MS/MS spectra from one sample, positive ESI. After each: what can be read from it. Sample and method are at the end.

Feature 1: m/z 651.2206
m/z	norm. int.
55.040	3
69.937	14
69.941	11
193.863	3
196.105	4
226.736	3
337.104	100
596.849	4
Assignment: Ion formula probably C36H36NaO10+. Eluted at 355 s.

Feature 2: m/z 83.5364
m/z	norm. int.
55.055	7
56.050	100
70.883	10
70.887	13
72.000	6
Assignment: No formula scored well. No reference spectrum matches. Eluted at 366 s.

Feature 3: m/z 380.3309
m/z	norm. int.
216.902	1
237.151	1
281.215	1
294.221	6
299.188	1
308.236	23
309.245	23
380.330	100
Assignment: Ion formula probably C27H42N+. Eluted at 402 s.
Peak assignments: m/z 380.330 C27H42N+ precursor | m/z 309.245 C22H31N+• | m/z 308.236 C22H30N+ | m/z 294.221 C21H28N+

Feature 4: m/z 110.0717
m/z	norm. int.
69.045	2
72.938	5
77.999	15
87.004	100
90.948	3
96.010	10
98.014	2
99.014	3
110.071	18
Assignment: Ion formula probably C5H8N3+. The call may need more than this one scan. Much of the strong signal is not assigned to this ion. Eluted at 728 s.

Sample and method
Mass spectrometer: Q Exactive Plus
Setting: city: Oklahoma City
Material: backyard soil
State: OK
Extract: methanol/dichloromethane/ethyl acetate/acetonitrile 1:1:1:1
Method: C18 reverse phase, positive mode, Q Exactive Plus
Data set: Universtiy of Oklahoma USA soils 2019
MassIVE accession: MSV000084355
